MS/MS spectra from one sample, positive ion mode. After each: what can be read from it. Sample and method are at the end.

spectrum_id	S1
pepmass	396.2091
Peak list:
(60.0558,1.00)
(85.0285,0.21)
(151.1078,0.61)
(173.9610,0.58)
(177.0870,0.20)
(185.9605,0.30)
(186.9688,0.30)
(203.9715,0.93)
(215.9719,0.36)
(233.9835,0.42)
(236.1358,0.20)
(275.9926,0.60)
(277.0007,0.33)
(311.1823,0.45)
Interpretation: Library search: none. Formula: undetermined. Fragments with one fitting formula: 151.1078 C5H15N2O3+, 85.0285 C4H5O2+. Eluted at 1.0 min.

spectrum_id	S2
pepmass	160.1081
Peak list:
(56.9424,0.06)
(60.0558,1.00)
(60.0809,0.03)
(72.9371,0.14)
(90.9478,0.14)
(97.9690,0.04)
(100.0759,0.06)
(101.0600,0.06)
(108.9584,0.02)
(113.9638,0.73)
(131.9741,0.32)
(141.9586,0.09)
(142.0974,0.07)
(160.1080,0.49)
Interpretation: Ion C6H14N3O2+, likely [M+H]+ of C6H13N3O2; structure open. Eluted at 1.1 min.

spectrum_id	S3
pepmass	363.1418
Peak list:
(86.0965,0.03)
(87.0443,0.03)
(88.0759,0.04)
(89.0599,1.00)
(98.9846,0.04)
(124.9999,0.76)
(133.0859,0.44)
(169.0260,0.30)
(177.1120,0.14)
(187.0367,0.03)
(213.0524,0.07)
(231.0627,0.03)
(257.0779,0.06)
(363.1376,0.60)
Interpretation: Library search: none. Formula candidates: C12H28O10P+ (score 0.80, explains 83%); C17H24NaO7+ (score 0.20, explains 83%). If right, neutral C12H27O10P, [M+H]+. Assuming C12H28O10P+: fragment formulas: 257.0779 C8H18O7P+, 213.0524 C6H14O6P+, 177.1120 C8H17O4+, 169.0260 C4H10O5P+, 133.0859 C6H13O3+, 124.9999 C2H6O4P+, 98.9846 H4O4P+, 89.0599 C4H9O2+. Eluted at 1.2 min.

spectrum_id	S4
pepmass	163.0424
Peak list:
(59.0493,0.09) (C3H7O+)
(65.0056,0.13) (CH5OS+ (C5H6O2 lost))
(71.0492,0.06) (C4H7O+ (C2H4O2S lost))
(87.0442,0.23) (C4H7O2+ (C2H4OS lost))
(89.0598,0.06) (C4H9O2+ (C2H2OS lost))
(99.0443,1.00) (C5H7O2+ (CH4OS lost))
(103.0757,0.03)
(163.0410,0.03) (precursor)
Interpretation: Ion C6H11O3S+, likely [M+H]+ of C6H10O3S; structure open. Confidence 0.79. Eluted at 1.3 min.
Structure candidates for C6H10O3S [M+H]+, most likely first: C[S+]([O-])CCC=CC(=O)O (in silico) 0.10; none of these 0.90

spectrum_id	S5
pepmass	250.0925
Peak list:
(58.0653,0.08) (C3H8N+)
(111.0806,0.37) (C7H11O+)
(123.0439,0.17) (C7H7O2+)
(131.0855,0.10)
(141.0544,0.15) (C7H9O3+)
(159.0651,0.22) (C7H11O4+ (C2H5NO3 lost))
(169.0493,0.44) (C8H9O4+ (CH7NO3 lost))
(169.0858,0.19)
(169.1221,1.00)
(187.1324,0.09)
(191.0699,0.19)
(197.0443,0.10) (C9H9O5+ (2 H2O + NH3 lost))
(215.0916,0.10)
(233.0656,0.73) (C9H13O7+ (NH3 lost))
Interpretation: Tentative composition C9H16NO7+. Confidence 0.79. Eluted at 2.5 min.

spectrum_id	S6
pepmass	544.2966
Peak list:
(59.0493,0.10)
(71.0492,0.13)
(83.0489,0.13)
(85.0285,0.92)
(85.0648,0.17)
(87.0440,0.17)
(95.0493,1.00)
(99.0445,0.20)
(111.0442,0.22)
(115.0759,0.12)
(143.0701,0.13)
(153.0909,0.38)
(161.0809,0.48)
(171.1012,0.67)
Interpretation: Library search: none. Formula candidates: C23H46NO13+ (score 0.81, explains 97%). If right, neutral C23H42O13, [M+NH4]+. Assuming C23H46NO13+: fragments: 171.1012 C9H15O3+, 161.0809 C7H13O4+, 153.0909 C9H13O2+, 143.0701 C7H11O3+, 115.0759 C6H11O2+, 111.0442 C6H7O2+, 99.0445 C5H7O2+, 95.0493 C6H7O+, 87.0440 C4H7O2+, 85.0648 C5H9O+, 85.0285 C4H5O2+, 83.0489 C5H7O+, 71.0492 C4H7O+, 59.0493 C3H7O+. Eluted at 2.8 min.

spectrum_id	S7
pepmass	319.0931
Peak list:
(213.0663,0.12) (C12H9N2O2+)
(227.0820,0.10) (C13H11N2O2+ (C2H4O4 lost))
(229.0974,0.12) (C13H13N2O2+ (C2H2O4 lost))
(241.0609,0.11) (C13H9N2O3+ (C2H6O3 lost))
(255.0764,0.54) (C14H11N2O3+ (CH2O2 + H2O lost))
(257.0930,0.15) (C14H13N2O3+ (CH2O3 lost))
(259.0718,0.21) (C13H11N2O4+ (C2H4O2 lost))
(273.0877,0.15) (C14H13N2O4+ (CH2O2 lost))
(275.1032,0.18) (C14H15N2O4+ (CO2 lost))
(283.0718,0.49) (C15H11N2O4+ (2 H2O lost))
(283.1082,0.12)
(301.0835,1.00)
(301.1182,0.23)
(319.0931,1.00) (precursor)
Interpretation: Ion C15H15N2O6+, likely [M+H]+ of C15H14N2O6; structure open. Confidence 0.84. Eluted at 2.8 min.

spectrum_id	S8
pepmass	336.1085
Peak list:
(72.0808,0.46) (C4H10N+)
(111.0442,0.07) (C6H7O2+)
(115.0755,0.15) (C6H11O2+)
(120.0809,1.00) (C8H10N+)
(130.0501,0.11) (C5H8NO3+)
(189.1236,0.07)
(209.0809,0.06) (C11H13O4+)
(219.1494,0.76)
(247.1447,0.28)
(255.0863,0.07) (C12H15O6+ (C4H3NO lost))
(283.0816,0.12) (C13H15O7+ (C3H3N lost))
(288.0359,0.07)
(290.1020,0.34) (C15H16NO5+ (CH2O2 lost))
(301.0929,0.10)
Interpretation: Tentative composition C16H18NO7+. Confidence 0.81. Eluted at 2.8 min.

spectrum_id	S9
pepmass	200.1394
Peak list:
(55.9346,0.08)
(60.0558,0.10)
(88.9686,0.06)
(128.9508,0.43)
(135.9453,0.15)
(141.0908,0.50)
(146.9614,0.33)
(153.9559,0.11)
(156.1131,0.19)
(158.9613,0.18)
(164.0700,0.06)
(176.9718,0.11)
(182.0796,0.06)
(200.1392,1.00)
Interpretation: Tentative composition C9H18N3O2+. The call may need more than this one scan. Eluted at 3.0 min.

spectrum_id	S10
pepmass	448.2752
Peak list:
(73.0284,0.04)
(87.0442,1.00) (C4H7O2+)
(89.0598,0.23) (C4H9O2+)
(95.0494,0.06) (C6H7O+)
(113.0600,0.13) (C6H9O2+)
(130.1591,0.05)
(131.0703,0.14) (C6H11O3+)
(133.0859,0.12) (C6H13O3+)
(157.0853,0.04)
(175.0963,0.06) (C8H15O4+)
(177.1123,0.03)
(201.1114,0.03)
(219.1226,0.06) (C10H19O5+)
(395.2276,0.09) (C18H35O9+ (2 H2O + NH3 lost))
Interpretation: Tentative composition C18H42NO11+. Confidence 0.66. Eluted at 3.1 min.

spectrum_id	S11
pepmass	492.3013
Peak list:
(59.0493,0.04)
(73.0284,0.04) (C3H5O2+)
(73.0648,0.03)
(87.0442,1.00) (C4H7O2+)
(89.0599,0.29) (C4H9O2+)
(95.0493,0.04) (C6H7O+)
(113.0600,0.15) (C6H9O2+)
(131.0703,0.13) (C6H11O3+)
(133.0858,0.16) (C6H13O3+)
(157.0859,0.04) (C8H13O3+)
(175.0964,0.06) (C8H15O4+)
(177.1119,0.04) (C8H17O4+)
(219.1228,0.05) (C10H19O5+)
(439.2533,0.07) (C20H39O10+ (2 H2O + NH3 lost))
Interpretation: [M+NH4]+ of C20H42O12; a weak lead is OCCOCCOCCOCCOCCOOCCOCCOCCOCCOCCO or something close to it. Likely class: Organooxygen compounds. Confidence 0.52. Eluted at 3.3 min.
Structure candidates for C20H42O12 [M+NH4]+, most likely first: OCCOCCOCCOCCOCCOOCCOCCOCCOCCOCCO 0.20; none of these 0.80

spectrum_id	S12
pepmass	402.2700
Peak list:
(59.0493,0.04) (C3H7O+)
(87.0442,0.16) (C4H7O2+)
(89.0598,1.00) (C4H9O2+)
(103.0393,0.27) (C4H7O3+)
(130.1590,0.15)
(131.0703,0.06) (C6H11O3+)
(133.0858,0.70) (C6H13O3+)
(147.1012,0.04) (C7H15O3+)
(175.0968,0.04) (C8H15O4+)
(177.1120,0.20) (C8H17O4+)
(239.1491,0.03)
(283.1751,0.04)
(385.2034,0.05)
(385.2422,0.15) (C17H37O9+ (NH3 lost))
Interpretation: [M+NH4]+ of C17H36O9; best candidate, uncertain: COCCOCCOCCOCCOCCOCCOCCOCCO. Confidence 0.55. Eluted at 3.4 min.
Structure candidates for C17H36O9 [M+NH4]+, most likely first: COCCOCCOCCOCCOCCOCCOCCOCCO 0.55; none of these 0.45

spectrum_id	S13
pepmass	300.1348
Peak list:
(70.0651,0.27) (C4H8N+)
(130.0650,0.07) (C9H8N+)
(139.0863,0.17) (C7H11N2O+)
(146.0600,0.07) (C9H8NO+)
(155.0814,0.23) (C7H11N2O2+)
(157.0759,0.26) (C10H9N2+)
(158.0598,0.06) (C10H8NO+)
(167.0814,0.18) (C8H11N2O2+)
(175.0864,0.34) (C10H11N2O+)
(179.0813,0.11) (C9H11N2O2+)
(185.0707,0.11) (C11H9N2O+)
(254.1288,0.22) (C15H16N3O+ (CH2O2 lost))
(282.1237,1.00) (C16H16N3O2+ (H2O lost))
(300.1342,0.83) (precursor)
Interpretation: [M+H]+ of C16H17N3O3; a weak lead is O=C1C2CC3(O)c4ccccc4NC3N2C(=O)C2CCCN12 or something close to it. Likely class: Indoles and derivatives. Confidence 0.53. Eluted at 3.5 min.
Structure candidates for C16H17N3O3 [M+H]+, most likely first: O=C1C2CC3(O)c4ccccc4NC3N2C(=O)C2CCCN12 0.53; none of these 0.47

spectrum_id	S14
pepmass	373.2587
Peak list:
(81.0700,0.86) (C6H9+)
(93.0701,0.71) (C7H9+)
(95.0858,0.87) (C7H11+)
(97.0651,0.56) (C6H9O+)
(107.0858,0.82) (C8H11+)
(109.1014,0.69) (C8H13+)
(119.0857,0.60) (C9H11+)
(121.1013,0.76) (C9H13+)
(125.0962,0.54) (C8H13O+)
(133.1012,0.58) (C10H13+)
(135.1169,0.54) (C10H15+)
(187.1478,0.67) (C14H19+)
(319.2275,0.52) (C20H31O3+ (3 H2O lost))
(373.2569,1.00) (precursor)
Interpretation: Ion C20H37O6+, likely [M+H]+ of C20H36O6; structure open. Confidence 0.86. Eluted at 4.1 min.

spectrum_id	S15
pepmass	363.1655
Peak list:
(69.0335,1.00) (C4H5O+)
(81.0700,0.03)
(87.0442,0.38) (C4H7O2+)
(95.0857,0.02)
(105.0549,0.10) (C4H9O3+)
(109.1015,0.02)
(155.0702,0.24) (C8H11O3+)
(173.0808,0.15) (C8H13O4+)
(191.0911,0.08) (C8H15O5+)
(259.1176,0.03)
Interpretation: [M+H]+ of C16H26O9, probably CC(O)CC(=O)OC(C)CC(=O)OC(C)CC(=O)OC(C)CC(=O)O. Likely class: Carboxylic acids and derivatives. Confidence 0.71. Eluted at 4.6 min.
Structure candidates for C16H26O9 [M+H]+, most likely first: CC(O)CC(=O)OC(C)CC(=O)OC(C)CC(=O)OC(C)CC(=O)O 0.71; none of these 0.29

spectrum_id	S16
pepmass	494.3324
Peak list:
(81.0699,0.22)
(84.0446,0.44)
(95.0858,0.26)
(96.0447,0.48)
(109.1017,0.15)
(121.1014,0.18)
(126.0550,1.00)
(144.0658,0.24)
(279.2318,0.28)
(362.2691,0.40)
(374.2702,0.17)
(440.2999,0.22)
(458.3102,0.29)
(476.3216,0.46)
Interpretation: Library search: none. Formula candidates: C24H48NO9+ (score 0.74, explains 95%). If right, neutral C24H47NO9, [M+H]+. Assuming C24H48NO9+: fragments: 476.3216 C24H46NO8+, 458.3102 C24H44NO7+, 440.2999 C24H42NO6+, 374.2702 C23H36NO3+, 362.2691 C22H36NO3+, 144.0658 C6H10NO3+, 126.0550 C6H8NO2+, 121.1014 C9H13+, 109.1017 C8H13+, 96.0447 C5H6NO+, 95.0858 C7H11+, 84.0446 C4H6NO+, 81.0699 C6H9+. Losses from the precursor: H2O to 476.3216, 2 H2O to 458.3102, 3 H2O to 440.2999. Eluted at 5.0 min.

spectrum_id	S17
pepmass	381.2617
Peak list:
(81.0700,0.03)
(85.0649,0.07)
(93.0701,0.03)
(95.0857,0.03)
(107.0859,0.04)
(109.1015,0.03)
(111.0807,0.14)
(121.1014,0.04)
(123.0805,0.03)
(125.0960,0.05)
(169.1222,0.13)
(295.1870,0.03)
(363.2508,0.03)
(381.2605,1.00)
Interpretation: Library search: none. Formula: undetermined. Losses from the precursor: H2O to 363.2508. Fragments with one fitting formula: 169.1222 C10H17O2+, 125.0960 C8H13O+, 123.0805 C8H11O+, 121.1014 C9H13+, 111.0807 C7H11O+, 109.1015 C8H13+, 107.0859 C8H11+, 95.0857 C7H11+, 93.0701 C7H9+, 85.0649 C5H9O+, 81.0700 C6H9+. Eluted at 5.1 min.

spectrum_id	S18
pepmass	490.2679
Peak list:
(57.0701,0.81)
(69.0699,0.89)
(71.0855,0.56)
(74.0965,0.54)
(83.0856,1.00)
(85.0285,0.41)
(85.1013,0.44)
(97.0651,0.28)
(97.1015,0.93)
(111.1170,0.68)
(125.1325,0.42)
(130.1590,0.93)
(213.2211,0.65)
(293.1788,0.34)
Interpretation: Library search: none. Formula: undetermined. Fragments with one fitting formula: 130.1590 C8H20N+, 125.1325 C9H17+, 111.1170 C8H15+, 97.1015 C7H13+, 97.0651 C6H9O+, 85.1013 C6H13+, 85.0285 C4H5O2+, 83.0856 C6H11+, 74.0965 C4H12N+, 71.0855 C5H11+, 69.0699 C5H9+, 57.0701 C4H9+. Eluted at 5.1 min.

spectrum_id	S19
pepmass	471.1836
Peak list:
(74.0965,0.15)
(89.0598,0.10) (C4H9O2+)
(97.0650,0.09) (C6H9O+)
(123.0805,0.09) (C8H11O+)
(125.0964,0.07) (C8H13O+)
(130.1590,0.15)
(131.1628,0.08)
(195.0626,0.18) (C8H12NaO4+)
(213.0734,0.15) (C8H14NaO5+)
(281.0995,0.30) (C12H18NaO6+)
(299.1102,0.21) (C12H20NaO7+)
(367.1370,0.17) (C16H24NaO8+)
(385.1469,0.13) (C16H26NaO9+ (C4H6O2 lost))
(471.1824,1.00) (precursor)
Interpretation: [M+Na]+ of C20H32O11; best candidate, uncertain: CC(O)CC(=O)OC(C)CC(=O)OC(C)CC(=O)OC(C)CC(=O)OC(C)CC(=O)O. This ion alone may not settle the call. Confidence 0.50. Eluted at 5.2 min.

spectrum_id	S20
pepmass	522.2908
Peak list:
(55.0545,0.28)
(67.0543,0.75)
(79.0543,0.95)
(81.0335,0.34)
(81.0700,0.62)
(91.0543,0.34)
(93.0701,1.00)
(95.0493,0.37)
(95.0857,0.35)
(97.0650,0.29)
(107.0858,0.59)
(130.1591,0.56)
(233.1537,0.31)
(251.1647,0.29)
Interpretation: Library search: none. Formula candidates: C24H44NO11+ (score 0.47, explains 100%); C28H44NO6S+ (score 0.13, explains 100%). Fragments with one fitting formula: 130.1591 C8H20N+, 107.0858 C8H11+, 97.0650 C6H9O+, 95.0857 C7H11+, 95.0493 C6H7O+, 93.0701 C7H9+, 91.0543 C7H7+, 81.0700 C6H9+, 81.0335 C5H5O+, 79.0543 C6H7+, 67.0543 C5H7+, 55.0545 C4H7+. Often a marker: 91.0543 (benzyl or tropylium); isomers are possible. Eluted at 5.5 min.

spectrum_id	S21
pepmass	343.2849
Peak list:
(69.0698,0.38) (C5H9+)
(81.0700,1.00) (C6H9+)
(85.0649,0.45) (C5H9O+)
(93.0701,0.42) (C7H9+)
(95.0857,0.96) (C7H11+)
(97.0650,0.35) (C6H9O+)
(107.0857,0.59) (C8H11+)
(109.1014,0.93) (C8H13+)
(119.0856,0.35) (C9H11+)
(121.1013,0.58) (C9H13+)
(123.1169,0.52) (C9H15+)
(135.1169,0.43) (C10H15+)
(147.1168,0.40) (C11H15+)
(149.1324,0.35) (C11H17+)
Interpretation: Ion C20H39O4+, likely [M+H]+ of C20H38O4; structure open. Confidence 0.83. Eluted at 5.6 min.

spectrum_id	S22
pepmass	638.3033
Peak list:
(69.0335,1.00) (C4H5O+)
(74.0962,0.04)
(87.0442,0.11) (C4H7O2+)
(97.0651,0.02)
(105.0552,0.03)
(130.1590,0.09)
(155.0703,0.47) (C8H11O3+)
(173.0808,0.09) (C8H13O4+)
(191.0917,0.02)
(241.1068,0.07) (C12H17O5+)
(259.1175,0.11) (C12H19O6+)
(277.1295,0.02)
(345.1547,0.06) (C16H25O8+)
(431.1927,0.03)
Interpretation: [M+NH4]+ of C28H44O15, probably CC(O)CC(=O)OC(C)CC(=O)OC(C)CC(=O)OC(C)CC(=O)OC(C)CC(=O)OC(C)CC(=O)OC(C)CC(=O)O. Likely class: Carboxylic acids and derivatives. Confidence 0.77. Eluted at 6.1 min.
Structure candidates for C28H44O15 [M+NH4]+, most likely first: CC(O)CC(=O)OC(C)CC(=O)OC(C)CC(=O)OC(C)CC(=O)OC(C)CC(=O)OC(C)CC(=O)OC(C)CC(=O)O 0.77; none of these 0.23

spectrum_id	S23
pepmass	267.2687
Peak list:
(57.0701,0.34) (C4H9+)
(67.0543,0.22) (C5H7+)
(69.0699,0.49) (C5H9+)
(71.0855,0.26) (C5H11+)
(81.0700,0.77) (C6H9+)
(83.0856,0.59) (C6H11+)
(95.0858,1.00) (C7H11+)
(97.1015,0.54) (C7H13+)
(109.1014,0.82) (C8H13+)
(111.1171,0.35) (C8H15+)
(123.1169,0.61) (C9H15+)
(137.1324,0.31) (C10H17+)
(249.1851,0.35)
(267.2682,0.28) (precursor)
Interpretation: A weak lead: FOH 18:2, C18H34O, [M+H]+. Confidence 0.52. Eluted at 6.4 min.

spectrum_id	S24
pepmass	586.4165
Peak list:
(57.0701,0.15) (C4H9+)
(71.0856,0.16) (C5H11+)
(72.0807,0.06)
(74.0965,0.36)
(85.1014,0.11) (C6H13+)
(89.0598,0.64) (C4H9O2+)
(123.0805,0.04) (C8H11O+)
(130.1590,1.00)
(131.1626,0.18)
(133.0858,0.36) (C6H13O3+)
(177.1120,0.08) (C8H17O4+)
(239.1488,0.14) (C10H23O6+)
(257.2478,0.03)
(407.3363,0.52) (C22H47O6+)
Interpretation: Tentative composition C28H60NO11+. The call may need more than this one scan. Confidence 0.68. Eluted at 7.8 min.

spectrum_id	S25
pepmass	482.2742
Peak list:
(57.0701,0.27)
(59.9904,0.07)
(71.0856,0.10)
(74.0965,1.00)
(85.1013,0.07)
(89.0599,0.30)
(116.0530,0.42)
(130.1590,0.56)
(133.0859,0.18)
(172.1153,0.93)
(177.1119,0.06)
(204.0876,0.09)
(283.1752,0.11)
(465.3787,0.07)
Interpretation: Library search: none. Formula: undetermined. Fragments with one fitting formula: 133.0859 C6H13O3+, 130.1590 C8H20N+, 89.0599 C4H9O2+, 85.1013 C6H13+, 74.0965 C4H12N+, 71.0856 C5H11+, 57.0701 C4H9+. Often a marker: 133.0859 (polyethylene glycol unit), 89.0599 (polyethylene glycol unit); isomers are possible. Eluted at 8.4 min.

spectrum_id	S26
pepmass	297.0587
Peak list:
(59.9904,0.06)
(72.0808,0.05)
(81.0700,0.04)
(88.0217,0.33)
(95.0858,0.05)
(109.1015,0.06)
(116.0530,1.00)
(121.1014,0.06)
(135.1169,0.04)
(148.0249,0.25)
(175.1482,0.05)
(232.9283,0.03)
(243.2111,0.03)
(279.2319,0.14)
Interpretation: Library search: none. Formula: undetermined. Fragments with one fitting formula: 95.0858 C7H11+. Eluted at 8.6 min.

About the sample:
Species named by the depositors: Cyanobacteria
Acquired on: Q Exactive
Study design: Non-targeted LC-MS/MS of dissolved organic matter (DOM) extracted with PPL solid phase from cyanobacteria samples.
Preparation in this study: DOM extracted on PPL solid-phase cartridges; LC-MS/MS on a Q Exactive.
Material: dissolved organic matter PPL extract
Extract: PPL solid phase extraction
Dataset: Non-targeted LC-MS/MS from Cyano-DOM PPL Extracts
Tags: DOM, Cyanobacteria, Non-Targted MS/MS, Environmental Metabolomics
